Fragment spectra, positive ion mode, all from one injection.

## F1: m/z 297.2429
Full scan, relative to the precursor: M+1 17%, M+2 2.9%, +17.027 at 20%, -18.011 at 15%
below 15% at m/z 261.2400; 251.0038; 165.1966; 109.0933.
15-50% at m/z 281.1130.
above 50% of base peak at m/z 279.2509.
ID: Tentative composition C18H33O3+. A better scan would help confirm this. Some main peaks are unassigned, so the spectrum may be mixed. tR 45.5 min. CE 35.

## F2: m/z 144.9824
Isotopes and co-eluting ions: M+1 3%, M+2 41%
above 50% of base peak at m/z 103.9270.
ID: Likely inorganic or metal-containing ion. A better scan would help confirm this. tR 55.9 min. CE 35.

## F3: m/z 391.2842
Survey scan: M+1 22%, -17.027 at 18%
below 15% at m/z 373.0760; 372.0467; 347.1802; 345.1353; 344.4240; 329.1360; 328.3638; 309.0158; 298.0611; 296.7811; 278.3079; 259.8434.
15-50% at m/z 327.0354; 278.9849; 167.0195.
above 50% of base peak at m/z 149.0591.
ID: Tentative composition C24H39O4+. tR 28.4 min. CE 35.
Peaks: 149.0591 = C9H9O2+

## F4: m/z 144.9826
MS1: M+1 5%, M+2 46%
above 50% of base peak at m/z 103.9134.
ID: Likely inorganic or metal-containing ion. A better scan would help confirm this. tR 54.1 min. CE 35.

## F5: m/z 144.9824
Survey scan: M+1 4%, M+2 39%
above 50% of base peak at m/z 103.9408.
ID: Likely inorganic or metal-containing ion. A better scan would help confirm this. tR 51.8 min. CE 35.

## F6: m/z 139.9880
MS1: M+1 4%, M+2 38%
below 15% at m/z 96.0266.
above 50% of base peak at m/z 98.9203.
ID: Likely inorganic or metal-containing ion. tR 56.9 min. CE 35.

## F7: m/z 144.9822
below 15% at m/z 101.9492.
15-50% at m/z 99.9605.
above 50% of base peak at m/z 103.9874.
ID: Likely inorganic or metal-containing ion. tR 56.8 min. CE 35.

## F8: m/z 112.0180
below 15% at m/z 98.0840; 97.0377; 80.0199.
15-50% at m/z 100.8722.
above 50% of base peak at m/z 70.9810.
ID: Likely inorganic or metal-containing ion. tR 57.0 min. CE 35.

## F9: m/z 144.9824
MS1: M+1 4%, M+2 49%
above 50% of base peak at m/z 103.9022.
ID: Likely inorganic or metal-containing ion. tR 50.8 min. CE 35.

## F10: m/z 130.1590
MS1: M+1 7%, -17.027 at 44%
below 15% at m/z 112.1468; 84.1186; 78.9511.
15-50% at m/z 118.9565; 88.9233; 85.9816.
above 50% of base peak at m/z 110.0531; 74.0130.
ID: Tentative composition C8H20N+. Some main peaks are unassigned, so the spectrum may be mixed. tR 26.3 min. CE 35.

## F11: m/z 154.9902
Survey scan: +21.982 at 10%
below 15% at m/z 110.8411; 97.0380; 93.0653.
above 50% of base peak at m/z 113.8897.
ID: Likely inorganic or metal-containing ion. tR 57.0 min. CE 35.

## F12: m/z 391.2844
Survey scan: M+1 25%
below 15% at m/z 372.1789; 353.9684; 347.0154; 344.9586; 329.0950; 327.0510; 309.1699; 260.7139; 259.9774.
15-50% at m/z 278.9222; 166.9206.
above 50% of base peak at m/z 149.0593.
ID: Tentative composition C24H39O4+. tR 26.7 min. CE 35.
Peaks: 149.0593 = C9H9O2+

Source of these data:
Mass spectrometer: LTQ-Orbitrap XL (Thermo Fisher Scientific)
Sample: blank or medium control
Data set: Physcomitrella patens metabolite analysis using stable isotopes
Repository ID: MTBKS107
